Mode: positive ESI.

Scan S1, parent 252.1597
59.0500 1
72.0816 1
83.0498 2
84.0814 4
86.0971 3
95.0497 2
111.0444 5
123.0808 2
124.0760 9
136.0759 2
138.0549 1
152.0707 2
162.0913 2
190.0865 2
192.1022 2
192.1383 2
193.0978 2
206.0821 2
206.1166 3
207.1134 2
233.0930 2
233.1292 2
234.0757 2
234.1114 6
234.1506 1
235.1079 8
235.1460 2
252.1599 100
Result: Tentative composition C14H22NO3+. RT 2.3 min.
Peaks:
252.1599 = C14H22NO3+ (precursor)
234.1506 = C14H20NO2+
192.1383 = C12H18NO+
192.1022 = C11H14NO2+
190.0865 = C11H12NO2+
162.0913 = C10H12NO+
152.0707 = C8H10NO2+
138.0549 = C7H8NO2+
136.0759 = C8H10NO+
124.0760 = C7H10NO+
111.0444 = C6H7O2+
95.0497 = C6H7O+
86.0971 = C5H12N+
84.0814 = C5H10N+
83.0498 = C5H7O+
72.0816 = C4H10N+
59.0500 = C3H7O+

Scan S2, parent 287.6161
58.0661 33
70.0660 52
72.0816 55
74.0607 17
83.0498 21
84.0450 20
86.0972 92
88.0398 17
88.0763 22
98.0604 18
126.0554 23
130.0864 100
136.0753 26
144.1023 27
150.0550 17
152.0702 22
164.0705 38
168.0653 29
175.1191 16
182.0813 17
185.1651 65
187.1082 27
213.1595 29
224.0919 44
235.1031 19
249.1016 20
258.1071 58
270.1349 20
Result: By mass alone: 86.0972 C5H12N+, 84.0450 C4H6NO+, 83.0498 C5H7O+, 74.0607 C3H8NO+. RT 2.3 min.

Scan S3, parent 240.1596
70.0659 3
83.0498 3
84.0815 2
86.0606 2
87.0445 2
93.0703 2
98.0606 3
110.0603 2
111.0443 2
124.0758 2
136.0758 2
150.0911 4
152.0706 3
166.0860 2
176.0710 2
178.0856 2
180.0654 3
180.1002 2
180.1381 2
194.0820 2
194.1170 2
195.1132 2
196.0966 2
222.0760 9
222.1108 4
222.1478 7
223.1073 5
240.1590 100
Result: Tentative composition C13H22NO3+. RT 2.3 min.
Peaks:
240.1590 = C13H22NO3+ (precursor)
196.0966 = C10H14NO3+
180.1381 = C11H18NO+
166.0860 = C9H12NO2+
152.0706 = C8H10NO2+
150.0911 = C9H12NO+
136.0758 = C8H10NO+
124.0758 = C7H10NO+
111.0443 = C6H7O2+
110.0603 = C6H8NO+
98.0606 = C5H8NO+
93.0703 = C7H9+
87.0445 = C4H7O2+
86.0606 = C4H8NO+
84.0815 = C5H10N+
83.0498 = C5H7O+
70.0659 = C4H8N+

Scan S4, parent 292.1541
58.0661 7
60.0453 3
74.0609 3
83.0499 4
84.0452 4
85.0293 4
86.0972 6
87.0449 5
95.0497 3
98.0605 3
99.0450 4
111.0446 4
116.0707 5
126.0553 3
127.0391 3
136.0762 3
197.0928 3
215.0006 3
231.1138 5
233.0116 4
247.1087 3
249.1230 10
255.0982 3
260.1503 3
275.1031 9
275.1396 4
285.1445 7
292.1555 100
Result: Tentative composition C16H22NO4+. This scan alone may not settle the call. RT 2.3 min.
Peaks:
292.1555 = C16H22NO4+ (precursor)
136.0762 = C8H10NO+
127.0391 = C6H7O3+
126.0553 = C6H8NO2+
116.0707 = C5H10NO2+
111.0446 = C6H7O2+
99.0450 = C5H7O2+
98.0605 = C5H8NO+
95.0497 = C6H7O+
87.0449 = C4H7O2+
86.0972 = C5H12N+
85.0293 = C4H5O2+
84.0452 = C4H6NO+
83.0499 = C5H7O+
74.0609 = C3H8NO+
60.0453 = C2H6NO+
58.0661 = C3H8N+

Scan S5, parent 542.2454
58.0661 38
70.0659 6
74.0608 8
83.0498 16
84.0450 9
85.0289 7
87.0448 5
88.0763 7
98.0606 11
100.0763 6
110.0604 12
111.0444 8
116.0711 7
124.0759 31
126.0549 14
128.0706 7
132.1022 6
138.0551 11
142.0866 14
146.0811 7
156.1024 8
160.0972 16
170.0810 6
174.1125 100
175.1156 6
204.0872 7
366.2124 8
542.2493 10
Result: By mass alone: 160.0972 C7H14NO3+, 156.1024 C8H14NO2+, 146.0811 C6H12NO3+, 142.0866 C7H12NO2+, 138.0551 C7H8NO2+, 132.1022 C6H14NO2+, 128.0706 C6H10NO2+, 126.0549 C6H8NO2+, 124.0759 C7H10NO+, 116.0711 C5H10NO2+, 111.0444 C6H7O2+, 110.0604 C6H8NO+, 100.0763 C5H10NO+, 98.0606 C5H8NO+, 88.0763 C4H10NO+, 87.0448 C4H7O2+, 85.0289 C4H5O2+, 84.0450 C4H6NO+, 83.0498 C5H7O+, 74.0608 C3H8NO+, 70.0659 C4H8N+. RT 2.3 min.

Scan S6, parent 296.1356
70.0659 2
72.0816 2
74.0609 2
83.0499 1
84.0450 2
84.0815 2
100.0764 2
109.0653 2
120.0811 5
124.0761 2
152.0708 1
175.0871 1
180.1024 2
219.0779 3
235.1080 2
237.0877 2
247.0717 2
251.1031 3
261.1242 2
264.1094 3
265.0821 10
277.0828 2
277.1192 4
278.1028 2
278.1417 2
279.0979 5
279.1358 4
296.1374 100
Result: Tentative composition C12H18N5O4+. This spectrum alone may not be enough to confirm it. RT 2.4 min.
Possible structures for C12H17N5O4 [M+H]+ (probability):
n6-ethyladenosine, CCNc1ncnc2c1ncn2C1OC(CO)C(O)C1O (19%)
something else (81%)
Peaks:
296.1374 = C12H18N5O4+ (precursor)
278.1028 = C12H14N4O4+•
264.1094 = C11H14N5O3+
237.0877 = C11H13N2O4+
219.0779 = C11H11N2O3+
180.1024 = C10H14NO2+
175.0871 = C10H11N2O+
152.0708 = C8H10NO2+
124.0761 = C7H10NO+
120.0811 = C8H10N+
109.0653 = C7H9O+
100.0764 = C5H10NO+
84.0815 = C5H10N+
84.0450 = C4H6NO+
83.0499 = C5H7O+
74.0609 = C3H8NO+
72.0816 = C4H10N+
70.0659 = C4H8N+

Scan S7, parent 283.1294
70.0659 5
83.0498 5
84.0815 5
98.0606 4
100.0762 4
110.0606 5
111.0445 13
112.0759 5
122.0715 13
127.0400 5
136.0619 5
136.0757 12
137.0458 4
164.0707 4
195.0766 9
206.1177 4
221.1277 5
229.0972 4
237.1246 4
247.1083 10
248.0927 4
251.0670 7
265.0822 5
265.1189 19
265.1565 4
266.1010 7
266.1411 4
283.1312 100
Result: Ion C13H19N2O5+, likely [M+H]+ of C13H18N2O5; structure open. RT 2.4 min.
Peaks:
283.1312 = C13H19N2O5+ (precursor)
265.1189 = C13H17N2O4+
248.0927 = C13H14NO4+
247.1083 = C13H15N2O3+
237.1246 = C12H17N2O3+
229.0972 = C13H13N2O2+
206.1177 = C12H16NO2+
195.0766 = C9H11N2O3+
164.0707 = C9H10NO2+
137.0458 = C4H9O5+
136.0757 = C8H10NO+
136.0619 = C4H10NO4+
127.0400 = C6H7O3+
112.0759 = C6H10NO+
111.0445 = C6H7O2+
110.0606 = C6H8NO+
100.0762 = C5H10NO+
98.0606 = C5H8NO+
84.0815 = C5H10N+
83.0498 = C5H7O+
70.0659 = C4H8N+

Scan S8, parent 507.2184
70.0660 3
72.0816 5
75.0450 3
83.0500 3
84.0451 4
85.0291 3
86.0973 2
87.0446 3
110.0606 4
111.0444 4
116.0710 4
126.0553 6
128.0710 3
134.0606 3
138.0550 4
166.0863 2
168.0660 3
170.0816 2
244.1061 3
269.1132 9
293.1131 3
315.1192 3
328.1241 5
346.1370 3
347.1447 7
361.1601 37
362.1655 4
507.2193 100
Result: Tentative composition C21H35N2O12+. RT 2.4 min.
Peaks:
507.2193 = C21H35N2O12+ (precursor)
328.1241 = C11H22NO10+
315.1192 = C13H19N2O7+
269.1132 = C12H17N2O5+
170.0816 = C8H12NO3+
168.0660 = C8H10NO3+
166.0863 = C9H12NO2+
138.0550 = C7H8NO2+
134.0606 = C8H8NO+
128.0710 = C6H10NO2+
126.0553 = C6H8NO2+
116.0710 = C5H10NO2+
111.0444 = C6H7O2+
110.0606 = C6H8NO+
87.0446 = C4H7O2+
86.0973 = C5H12N+
85.0291 = C4H5O2+
84.0451 = C4H6NO+
83.0500 = C5H7O+
75.0450 = C3H7O2+
72.0816 = C4H10N+
70.0660 = C4H8N+

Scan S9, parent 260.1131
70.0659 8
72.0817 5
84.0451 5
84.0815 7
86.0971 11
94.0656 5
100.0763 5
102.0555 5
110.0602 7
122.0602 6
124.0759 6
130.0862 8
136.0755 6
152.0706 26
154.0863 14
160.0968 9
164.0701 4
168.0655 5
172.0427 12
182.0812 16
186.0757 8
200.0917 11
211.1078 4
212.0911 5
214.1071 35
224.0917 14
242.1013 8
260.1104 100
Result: Mass differences fit 2 H2O to 224.0917, CH2O2 to 214.1071, C2H4O2 to 200.0917, C6H8O6 to 84.0815. By mass alone: 124.0759 C7H10NO+, 122.0602 C7H8NO+, 110.0602 C6H8NO+, 102.0555 C4H8NO2+, 100.0763 C5H10NO+, 94.0656 C6H8N+, 86.0971 C5H12N+, 84.0815 C5H10N+, 84.0451 C4H6NO+, 70.0659 C4H8N+. RT 2.4 min.

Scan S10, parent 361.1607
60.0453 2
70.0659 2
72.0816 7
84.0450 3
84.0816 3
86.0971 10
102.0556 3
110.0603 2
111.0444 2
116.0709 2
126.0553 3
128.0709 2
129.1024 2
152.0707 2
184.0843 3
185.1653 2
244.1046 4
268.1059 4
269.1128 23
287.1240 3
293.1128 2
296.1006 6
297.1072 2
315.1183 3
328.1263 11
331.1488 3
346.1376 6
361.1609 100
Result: Tentative composition C15H25N2O8+. Another ion of the same compound would help confirm this. RT 2.4 min.
Peaks:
361.1609 = C15H25N2O8+ (precursor)
346.1376 = C14H22N2O8+•
296.1006 = C13H16N2O6+•
287.1240 = C12H19N2O6+
268.1059 = C12H16N2O5+•
185.1653 = C10H21N2O+
184.0843 = C8H12N2O3+•
152.0707 = C8H10NO2+
129.1024 = C6H13N2O+
128.0709 = C6H10NO2+
126.0553 = C6H8NO2+
116.0709 = C5H10NO2+
111.0444 = C6H7O2+
110.0603 = C6H8NO+
102.0556 = C4H8NO2+
86.0971 = C5H12N+
84.0816 = C5H10N+
84.0450 = C4H6NO+
72.0816 = C4H10N+
70.0659 = C4H8N+
60.0453 = C2H6NO+

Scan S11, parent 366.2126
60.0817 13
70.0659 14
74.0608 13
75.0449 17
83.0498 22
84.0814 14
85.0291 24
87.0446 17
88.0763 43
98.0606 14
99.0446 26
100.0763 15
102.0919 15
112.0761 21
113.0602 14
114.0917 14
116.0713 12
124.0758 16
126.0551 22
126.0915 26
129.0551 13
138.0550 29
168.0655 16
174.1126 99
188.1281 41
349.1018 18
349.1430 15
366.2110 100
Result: Tentative formulas, best first: C16H32NO8+ (score 0.85, explains 92%). If C16H32NO8+: assigned ions: 188.1281 C9H18NO3+, 174.1126 C8H16NO3+, 168.0655 C8H10NO3+, 129.0551 C6H9O3+, 113.0602 C6H9O2+, 99.0446 C5H7O2+, 87.0446 C4H7O2+, 85.0291 C4H5O2+, 83.0498 C5H7O+, 75.0449 C3H7O2+. RT 2.4 min.

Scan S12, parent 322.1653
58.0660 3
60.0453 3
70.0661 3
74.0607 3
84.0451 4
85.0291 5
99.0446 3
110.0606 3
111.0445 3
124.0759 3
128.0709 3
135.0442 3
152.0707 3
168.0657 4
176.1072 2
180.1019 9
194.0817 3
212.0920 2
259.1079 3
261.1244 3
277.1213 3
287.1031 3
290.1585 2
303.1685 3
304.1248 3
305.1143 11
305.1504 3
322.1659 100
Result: Tentative composition C17H24NO5+. This spectrum alone may not be enough to confirm it. RT 2.4 min.
Peaks:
322.1659 = C17H24NO5+ (precursor)
212.0920 = C10H14NO4+
194.0817 = C10H12NO3+
180.1019 = C10H14NO2+
176.1072 = C11H14NO+
168.0657 = C8H10NO3+
152.0707 = C8H10NO2+
135.0442 = C8H7O2+
128.0709 = C6H10NO2+
124.0759 = C7H10NO+
111.0445 = C6H7O2+
110.0606 = C6H8NO+
99.0446 = C5H7O2+
85.0291 = C4H5O2+
84.0451 = C4H6NO+
74.0607 = C3H8NO+
70.0661 = C4H8N+
60.0453 = C2H6NO+
58.0660 = C3H8N+

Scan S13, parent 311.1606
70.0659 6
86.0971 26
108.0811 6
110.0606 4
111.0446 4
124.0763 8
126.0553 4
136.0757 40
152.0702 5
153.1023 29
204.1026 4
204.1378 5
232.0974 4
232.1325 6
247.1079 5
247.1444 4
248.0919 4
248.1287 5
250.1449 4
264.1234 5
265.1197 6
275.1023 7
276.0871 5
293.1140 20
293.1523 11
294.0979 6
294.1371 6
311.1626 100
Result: Ion C15H23N2O5+, likely [M+H]+ of C15H22N2O5; structure open. RT 2.4 min.
Possible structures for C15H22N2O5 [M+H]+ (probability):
NCCCCC(NC(Cc1ccc(O)cc1)C(=O)O)C(=O)O (10%)
NC(CCCCNC(Cc1ccc(O)cc1)C(=O)O)C(=O)O (8%)
something else (82%)
Peaks:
311.1626 = C15H23N2O5+ (precursor)
265.1197 = C13H17N2O4+
264.1234 = C14H18NO4+
250.1449 = C14H20NO3+
248.1287 = C14H18NO3+
248.0919 = C13H14NO4+
247.1444 = C14H19N2O2+
247.1079 = C13H15N2O3+
232.0974 = C13H14NO3+
204.1026 = C12H14NO2+
153.1023 = C8H13N2O+
152.0702 = C8H10NO2+
136.0757 = C8H10NO+
126.0553 = C6H8NO2+
124.0763 = C7H10NO+
111.0446 = C6H7O2+
110.0606 = C6H8NO+
108.0811 = C7H10N+
86.0971 = C5H12N+
70.0659 = C4H8N+

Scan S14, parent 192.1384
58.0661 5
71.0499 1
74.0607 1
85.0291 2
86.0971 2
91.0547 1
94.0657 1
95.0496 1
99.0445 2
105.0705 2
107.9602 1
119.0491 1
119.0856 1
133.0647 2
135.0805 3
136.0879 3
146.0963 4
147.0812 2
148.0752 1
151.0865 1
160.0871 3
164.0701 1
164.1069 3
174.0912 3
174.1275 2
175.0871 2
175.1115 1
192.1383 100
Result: Ion C12H18NO+, likely [M+H]+ of C12H17NO; structure open. RT 2.4 min.
Peaks:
192.1383 = C12H18NO+ (precursor)
175.1115 = C12H15O+
174.1275 = C12H16N+
164.1069 = C10H14NO+
148.0752 = C9H10NO+
147.0812 = C10H11O+
146.0963 = C10H12N+
136.0879 = C9H12O+•
135.0805 = C9H11O+
133.0647 = C9H9O+
119.0856 = C9H11+
119.0491 = C8H7O+
105.0705 = C8H9+
95.0496 = C6H7O+
94.0657 = C6H8N+
91.0547 = C7H7+
86.0971 = C5H12N+
74.0607 = C3H8NO+
71.0499 = C4H7O+
58.0661 = C3H8N+

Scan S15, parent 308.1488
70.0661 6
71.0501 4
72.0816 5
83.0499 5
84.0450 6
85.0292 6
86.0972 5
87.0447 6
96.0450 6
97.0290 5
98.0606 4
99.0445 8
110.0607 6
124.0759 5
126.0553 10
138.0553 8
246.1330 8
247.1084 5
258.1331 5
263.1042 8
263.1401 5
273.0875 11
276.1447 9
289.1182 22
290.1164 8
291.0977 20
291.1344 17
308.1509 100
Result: By mass alone: 138.0553 C7H8NO2+, 126.0553 C6H8NO2+, 124.0759 C7H10NO+, 110.0607 C6H8NO+, 99.0445 C5H7O2+, 98.0606 C5H8NO+, 97.0290 C5H5O2+, 96.0450 C5H6NO+, 87.0447 C4H7O2+, 86.0972 C5H12N+, 85.0292 C4H5O2+, 84.0450 C4H6NO+, 83.0499 C5H7O+, 72.0816 C4H10N+. RT 2.4 min.

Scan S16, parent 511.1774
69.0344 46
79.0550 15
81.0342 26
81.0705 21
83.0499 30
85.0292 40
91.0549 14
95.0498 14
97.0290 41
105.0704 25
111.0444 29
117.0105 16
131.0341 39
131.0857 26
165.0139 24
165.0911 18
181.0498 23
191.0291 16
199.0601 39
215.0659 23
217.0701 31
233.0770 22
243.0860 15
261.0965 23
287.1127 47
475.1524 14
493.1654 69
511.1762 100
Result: By mass alone: 131.0857 C10H11+, 111.0444 C6H7O2+, 105.0704 C8H9+, 97.0290 C5H5O2+, 95.0498 C6H7O+, 91.0549 C7H7+, 85.0292 C4H5O2+, 83.0499 C5H7O+, 81.0705 C6H9+, 81.0342 C5H5O+, 79.0550 C6H7+. RT 2.4 min.

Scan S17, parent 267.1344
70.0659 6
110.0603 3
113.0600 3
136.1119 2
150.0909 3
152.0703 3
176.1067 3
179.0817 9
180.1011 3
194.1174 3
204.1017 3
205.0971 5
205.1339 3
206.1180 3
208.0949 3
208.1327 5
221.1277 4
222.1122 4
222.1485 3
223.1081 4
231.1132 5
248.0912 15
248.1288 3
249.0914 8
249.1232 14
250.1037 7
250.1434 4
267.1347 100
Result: Tentative composition C13H19N2O4+. RT 2.5 min.
Possible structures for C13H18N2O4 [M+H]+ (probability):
COc1cc(OC)nc(C2CCCCC2C(=O)O)n1 (19%)
CC(C)=C1NC(=O)C(=C(N)C2OC2CC(C)O)C1=O (in silico) (3%)
something else (78%)
Peaks:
267.1347 = C13H19N2O4+ (precursor)
249.1232 = C13H17N2O3+
231.1132 = C13H15N2O2+
223.1081 = C11H15N2O3+
206.1180 = C12H16NO2+
205.1339 = C12H17N2O+
205.0971 = C11H13N2O2+
204.1017 = C12H14NO2+
194.1174 = C11H16NO2+
179.0817 = C9H11N2O2+
176.1067 = C11H14NO+
152.0703 = C8H10NO2+
150.0909 = C9H12NO+
136.1119 = C9H14N+
113.0600 = C6H9O2+
110.0603 = C6H8NO+
70.0659 = C4H8N+

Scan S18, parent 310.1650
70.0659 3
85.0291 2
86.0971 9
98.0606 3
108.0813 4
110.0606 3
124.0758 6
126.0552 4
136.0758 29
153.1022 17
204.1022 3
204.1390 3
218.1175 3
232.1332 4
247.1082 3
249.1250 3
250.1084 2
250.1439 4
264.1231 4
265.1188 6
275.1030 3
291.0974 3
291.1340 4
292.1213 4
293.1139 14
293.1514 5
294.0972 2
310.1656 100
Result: Tentative composition C16H24NO5+. This scan alone may not settle the call. RT 2.5 min.
Peaks:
310.1656 = C16H24NO5+ (precursor)
264.1231 = C14H18NO4+
250.1439 = C14H20NO3+
250.1084 = C13H16NO4+
232.1332 = C14H18NO2+
218.1175 = C13H16NO2+
204.1390 = C13H18NO+
204.1022 = C12H14NO2+
136.0758 = C8H10NO+
126.0552 = C6H8NO2+
124.0758 = C7H10NO+
110.0606 = C6H8NO+
108.0813 = C7H10N+
98.0606 = C5H8NO+
86.0971 = C5H12N+
85.0291 = C4H5O2+
70.0659 = C4H8N+

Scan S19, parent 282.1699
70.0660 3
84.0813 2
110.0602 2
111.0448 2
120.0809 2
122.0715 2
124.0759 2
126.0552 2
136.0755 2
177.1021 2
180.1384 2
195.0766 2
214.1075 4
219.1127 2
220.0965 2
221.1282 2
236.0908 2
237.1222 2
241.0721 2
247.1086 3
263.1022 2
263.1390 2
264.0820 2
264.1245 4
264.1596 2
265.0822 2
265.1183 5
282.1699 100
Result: Tentative composition C15H24NO4+. This scan alone may not settle the call. RT 2.5 min.

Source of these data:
Source given for the study: environmental samples
Method: laboratory 12
Extract: PPL solid-phase extraction
Material: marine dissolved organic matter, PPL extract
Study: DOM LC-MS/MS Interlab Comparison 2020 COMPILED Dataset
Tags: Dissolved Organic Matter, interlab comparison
